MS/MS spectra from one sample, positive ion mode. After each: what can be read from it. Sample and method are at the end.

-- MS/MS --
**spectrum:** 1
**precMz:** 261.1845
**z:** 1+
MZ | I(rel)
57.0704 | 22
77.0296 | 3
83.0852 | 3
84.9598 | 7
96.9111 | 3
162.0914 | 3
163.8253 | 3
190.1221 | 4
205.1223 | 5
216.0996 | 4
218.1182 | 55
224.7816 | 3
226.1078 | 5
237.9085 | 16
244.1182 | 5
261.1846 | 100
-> Best ion formula, uncertain: C17H25O2+. A better scan would help confirm this. Retention 0.4 min.

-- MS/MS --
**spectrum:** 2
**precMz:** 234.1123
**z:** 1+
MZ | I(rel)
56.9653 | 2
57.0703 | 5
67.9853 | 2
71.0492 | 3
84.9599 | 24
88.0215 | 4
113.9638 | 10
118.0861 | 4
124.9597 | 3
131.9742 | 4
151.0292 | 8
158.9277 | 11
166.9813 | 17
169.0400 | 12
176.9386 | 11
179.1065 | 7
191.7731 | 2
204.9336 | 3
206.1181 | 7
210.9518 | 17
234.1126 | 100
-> Best ion formula, uncertain: C13H16NO3+. Another ion of the same compound would help confirm this. Retention 0.4 min.

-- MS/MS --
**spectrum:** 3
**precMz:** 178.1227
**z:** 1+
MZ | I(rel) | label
55.9349 | 1 | 
58.0656 | 21 | C3H8N+ dimethyliminium
59.0690 | 1 | 
59.0734 | 1 | 
88.0216 | 1 | 
88.9685 | 1 | 
91.0543 | 10 | C7H7+ loss of C4H9NO
92.0577 | 1 | 
113.9638 | 1 | 
119.0492 | 47 | C8H7O+ (*CC(=O)c1ccccc1)
120.0525 | 5 | 
125.9612 | 1 | 
128.9508 | 4 | 
130.9815 | 1 | 
135.9456 | 1 | 
146.9613 | 3 | 
147.0441 | 1 | 
153.9559 | 1 | 
153.9979 | 1 | 
155.9749 | 1 | 
158.9615 | 1 | 
172.9522 | 1 | 
178.1227 | 100 | C11H16NO+ precursor
-> Likely trimethyl(phenacyl)azanium, C[N+](C)(C)CC(=O)c1ccccc1 (C11H16NO, [M]+). A better scan would help confirm this. Estimated probability 0.72. Retention 0.4 min.
Possible structures for C11H16NO [M]+ (probability): trimethyl(phenacyl)azanium, C[N+](C)(C)CC(=O)c1ccccc1 0.72 | something else 0.28

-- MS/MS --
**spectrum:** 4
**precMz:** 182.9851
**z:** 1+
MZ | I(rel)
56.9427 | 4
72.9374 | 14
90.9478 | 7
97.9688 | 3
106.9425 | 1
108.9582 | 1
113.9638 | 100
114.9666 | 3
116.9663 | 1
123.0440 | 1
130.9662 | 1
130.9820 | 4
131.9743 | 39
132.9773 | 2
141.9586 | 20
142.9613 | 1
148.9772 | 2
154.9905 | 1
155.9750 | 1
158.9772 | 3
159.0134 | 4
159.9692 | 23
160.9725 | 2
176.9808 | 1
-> Reads as inorganic or metal-containing ion. Estimated probability 0.80. Retention 0.4 min.

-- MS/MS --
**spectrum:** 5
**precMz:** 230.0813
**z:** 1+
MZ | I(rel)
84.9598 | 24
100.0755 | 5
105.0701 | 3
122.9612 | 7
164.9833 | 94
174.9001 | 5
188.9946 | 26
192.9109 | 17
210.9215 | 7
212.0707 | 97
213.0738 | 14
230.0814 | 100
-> Best ion formula, uncertain: C13H12NO3+. A better scan would help confirm this. Retention 0.4 min.

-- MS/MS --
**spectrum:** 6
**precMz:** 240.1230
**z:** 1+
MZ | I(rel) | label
59.0497 | 25 | C3H7O+
84.9598 | 3 | 
89.0602 | 5 | C4H9O2+
90.9770 | 2 | 
101.0598 | 100 | C5H9O2+
102.0633 | 4 | 
194.9427 | 2 | 
208.0969 | 33 | C11H14NO3+ loss of CH4O
209.0872 | 5 | 
217.9590 | 4 | 
222.1118 | 2 | 
234.9629 | 2 | 
240.1232 | 66 | C12H18NO4+ precursor
-> C12H18NO4+; most likely C12H17NO4 as [M+H]+. No structure assigned. A better scan would help confirm this. Estimated probability 0.86. Retention 0.4 min.
Possible structures for C12H17NO4 [M+H]+ (probability): CN=CC1=C(O)CC(C)(C)C(C(=O)OC)C1=O 0.07 | COC(=O)C1C(=O)C(C(C)=N)=C(O)CC1(C)C 0.03 | something else 0.90

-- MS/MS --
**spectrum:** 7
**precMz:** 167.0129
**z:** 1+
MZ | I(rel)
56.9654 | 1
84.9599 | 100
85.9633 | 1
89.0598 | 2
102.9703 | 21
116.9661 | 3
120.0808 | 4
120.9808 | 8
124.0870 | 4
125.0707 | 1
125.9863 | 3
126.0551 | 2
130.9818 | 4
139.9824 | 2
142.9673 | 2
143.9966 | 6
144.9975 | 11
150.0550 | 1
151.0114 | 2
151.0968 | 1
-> Reads as inorganic or metal-containing ion. Estimated probability 0.80. Retention 0.5 min.

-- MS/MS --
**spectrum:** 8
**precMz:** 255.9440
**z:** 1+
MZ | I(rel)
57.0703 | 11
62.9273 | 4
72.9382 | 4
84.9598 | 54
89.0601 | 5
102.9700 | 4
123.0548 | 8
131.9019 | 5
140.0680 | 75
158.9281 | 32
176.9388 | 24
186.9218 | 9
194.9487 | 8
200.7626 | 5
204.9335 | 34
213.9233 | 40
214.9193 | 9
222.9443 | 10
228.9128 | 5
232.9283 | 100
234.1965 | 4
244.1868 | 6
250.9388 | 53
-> Reads as inorganic or metal-containing ion. Estimated probability 0.80. Retention 0.5 min.

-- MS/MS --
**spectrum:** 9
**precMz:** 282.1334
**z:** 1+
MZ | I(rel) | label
82.9450 | 6 | 
190.0864 | 7 | C11H12NO2+ loss of C3H8O3
192.9063 | 4 | 
194.9837 | 5 | 
206.1179 | 9 | C12H16NO2+ loss of C2H4O3
208.1320 | 5 | C12H18NO2+ loss of C2H2O3
218.0801 | 6 | C12H12NO3+ loss of C2H8O2
222.1128 | 100 | C12H16NO3+ loss of C2H4O2
223.1167 | 10 | 
232.9280 | 10 | 
236.0921 | 10 | C12H14NO4+ loss of C2H6O
238.1437 | 27 | C13H20NO3+ loss of CO2
250.9404 | 6 | 
282.1325 | 52 | C14H20NO5+ precursor
-> C14H20NO5+; most likely C14H19NO5 as [M+H]+. No structure assigned. Estimated probability 0.78. Retention 0.5 min.
Possible structures for C14H19NO5 [M+H]+ (probability): CCN(C)c1ccc(C(O)(C(=O)OC)C(=O)OC)cc1 0.27 | something else 0.73

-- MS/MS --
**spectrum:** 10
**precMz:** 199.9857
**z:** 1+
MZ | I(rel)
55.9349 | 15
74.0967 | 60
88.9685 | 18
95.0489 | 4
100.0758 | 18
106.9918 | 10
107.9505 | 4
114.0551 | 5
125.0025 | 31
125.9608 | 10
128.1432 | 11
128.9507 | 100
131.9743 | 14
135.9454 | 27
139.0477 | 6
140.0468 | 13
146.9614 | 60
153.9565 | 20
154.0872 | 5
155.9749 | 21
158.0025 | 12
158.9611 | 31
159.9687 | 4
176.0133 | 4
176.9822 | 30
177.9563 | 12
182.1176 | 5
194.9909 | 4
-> Reads as inorganic or metal-containing ion. Estimated probability 0.80. Retention 0.5 min.

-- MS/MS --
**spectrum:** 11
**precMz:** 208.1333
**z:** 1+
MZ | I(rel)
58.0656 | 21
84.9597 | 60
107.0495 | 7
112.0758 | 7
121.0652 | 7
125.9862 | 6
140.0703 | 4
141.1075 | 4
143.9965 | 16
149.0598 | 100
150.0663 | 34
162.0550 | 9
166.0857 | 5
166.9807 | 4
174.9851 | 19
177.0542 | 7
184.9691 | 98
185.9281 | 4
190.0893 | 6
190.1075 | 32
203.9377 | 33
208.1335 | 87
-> Best ion formula, uncertain: C12H18NO2+. Retention 0.5 min.

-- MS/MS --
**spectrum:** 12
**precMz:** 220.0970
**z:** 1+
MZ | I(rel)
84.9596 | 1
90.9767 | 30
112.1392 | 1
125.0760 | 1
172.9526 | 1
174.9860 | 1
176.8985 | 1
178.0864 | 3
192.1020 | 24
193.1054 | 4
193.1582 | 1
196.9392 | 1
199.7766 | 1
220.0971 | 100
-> Best ion formula, uncertain: C12H14NO3+. A better scan would help confirm this. Retention 0.6 min.

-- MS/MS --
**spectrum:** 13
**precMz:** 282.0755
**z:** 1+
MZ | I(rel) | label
182.0598 | 2 | 
210.0551 | 8 | C13H8NO2+ loss of C3H4O2
210.0910 | 5 | C14H12NO+ loss of C2O3
211.0589 | 1 | 
238.0863 | 100 | C15H12NO2+ loss of CO2
239.0896 | 17 | 
282.0757 | 94 | C16H12NO4+ precursor
-> C16H12NO4+; most likely C16H11NO4 as [M+H]+. No structure assigned. Estimated probability 0.82. Retention 0.6 min.

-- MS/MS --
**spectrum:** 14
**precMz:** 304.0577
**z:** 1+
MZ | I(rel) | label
90.9768 | 5 | 
131.0454 | 1 | 
156.0117 | 3 | 
167.0339 | 1 | 
232.0735 | 80 | C14H11NNaO+ loss of C2O3
233.0540 | 1 | 
233.0762 | 14 | 
253.8804 | 1 | 
260.0681 | 100 | C15H11NNaO2+ loss of CO2
261.0714 | 19 | 
278.0807 | 1 | 
-> Best ion formula, uncertain: C16H11NNaO4+. Estimated probability 0.57. Retention 0.6 min.
Possible structures for C16H11NO4 [M+Na]+ (probability): O=C(O)C(=O)N1c2ccccc2CC(=O)c2ccccc21 (in silico) 0.06 | O=C(O)C(=O)N1c2ccccc2C2OC2c2ccccc21 (in silico) 0.04 | something else 0.90

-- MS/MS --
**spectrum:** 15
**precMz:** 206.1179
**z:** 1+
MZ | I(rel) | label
52.9369 | 1 | 
71.9625 | 1 | 
79.0587 | 1 | 
81.0340 | 1 | 
81.0705 | 1 | 
108.0445 | 1 | 
113.9636 | 1 | 
116.0530 | 1 | 
128.9515 | 2 | 
141.9783 | 1 | 
146.9617 | 1 | 
147.0805 | 2 | C10H11O+ loss of C2H5NO
163.9403 | 4 | 
177.9994 | 1 | 
178.0863 | 32 | C10H12NO2+ loss of C2H4
179.0895 | 4 | 
181.9505 | 1 | 
206.1178 | 100 | C12H16NO2+ precursor
-> Best ion formula, uncertain: C12H16NO2+. Estimated probability 0.68. Retention 0.6 min.

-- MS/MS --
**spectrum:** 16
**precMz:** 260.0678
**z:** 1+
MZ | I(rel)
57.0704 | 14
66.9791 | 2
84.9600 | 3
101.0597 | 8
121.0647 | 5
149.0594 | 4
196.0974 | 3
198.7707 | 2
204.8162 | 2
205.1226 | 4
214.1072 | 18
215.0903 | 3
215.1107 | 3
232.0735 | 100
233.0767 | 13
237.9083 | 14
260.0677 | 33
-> Neutral losses: CO to 232.0735. Low-mass fragments fit 57.0704 C4H9+. Ranked ion formulas (unconfirmed): C10H15NO5P+ 0.32. Retention 0.6 min.

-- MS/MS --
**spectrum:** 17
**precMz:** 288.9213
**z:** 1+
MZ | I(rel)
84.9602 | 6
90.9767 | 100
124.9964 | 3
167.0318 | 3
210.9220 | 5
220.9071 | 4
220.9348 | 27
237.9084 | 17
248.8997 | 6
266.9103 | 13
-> Reads as inorganic or metal-containing ion. Estimated probability 0.80. Retention 0.6 min.

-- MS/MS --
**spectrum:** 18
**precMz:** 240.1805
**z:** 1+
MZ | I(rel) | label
56.9569 | 5 | 
57.0703 | 4 | C4H9+
81.0334 | 5 | C5H5O+
81.0700 | 5 | C6H9+
89.0598 | 74 | C4H9O2+
107.0350 | 5 | 
107.0707 | 7 | C4H11O3+
133.0860 | 35 | 
151.0957 | 6 | C6H15O4+ loss of C4H11NO
194.9436 | 26 | 
195.1228 | 100 | C8H19O5+ loss of C2H7N
196.1268 | 6 | 
217.9591 | 35 | 
222.0719 | 9 | 
-> C10H26NO5+; most likely C10H22O5 as [M+NH4]+. No structure assigned. Likely class: Organooxygen compounds. Estimated probability 0.77. Retention 0.7 min.
Possible structures for C10H22O5 [M+NH4]+ (probability): 3,6,9,12-Tetraoxatetradecan-1-ol, CCOCCOCCOCCOCCO 0.48 | something else 0.52

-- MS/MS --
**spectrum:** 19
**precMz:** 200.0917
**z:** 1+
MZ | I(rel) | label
55.9349 | 4 | 
74.0967 | 15 | 
86.0601 | 7 | C4H8NO+
87.0441 | 9 | C4H7O2+
88.9685 | 5 | 
98.0601 | 13 | C5H8NO+
100.0756 | 5 | C5H10NO+
106.9920 | 3 | 
114.0553 | 5 | C5H8NO2+ loss of C4H6O2
125.0024 | 6 | 
125.9609 | 3 | 
126.0914 | 76 | C7H12NO+ loss of C2H2O3
127.0949 | 7 | 
128.1436 | 3 | 
128.9509 | 25 | 
131.9745 | 4 | 
135.9453 | 8 | 
140.0469 | 3 | 
146.9615 | 14 | 
153.9564 | 5 | 
154.0864 | 100 | C8H12NO2+ loss of CH2O2
155.0900 | 11 | 
155.9749 | 3 | 
158.9615 | 8 | 
176.9822 | 9 | 
177.9566 | 3 | 
194.9440 | 2 | 
200.0925 | 7 | C9H14NO4+ precursor
-> C9H14NO4+; most likely C9H13NO4 as [M+H]+. No structure assigned. Estimated probability 0.75. Retention 0.7 min.
Possible structures for C9H13NO4 [M+H]+ (probability): 4-(2,6-dioxopiperidin-1-yl)butanoic acid, O=C(O)CCCN1C(=O)CCCC1=O 0.13 | something else 0.87

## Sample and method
Organism or sample type: Mus musculus
Instrument: Q Exactive
Preparation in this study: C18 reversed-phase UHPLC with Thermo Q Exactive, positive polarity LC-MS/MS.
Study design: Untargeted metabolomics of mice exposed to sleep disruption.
This injection: strain: C57BL/6N; run type: standard; method: C18 reversed-phase UHPLC, positive mode, Q Exactive; material: standard mix
Project: ONR MouseStudy
Tags: Sleep disruption
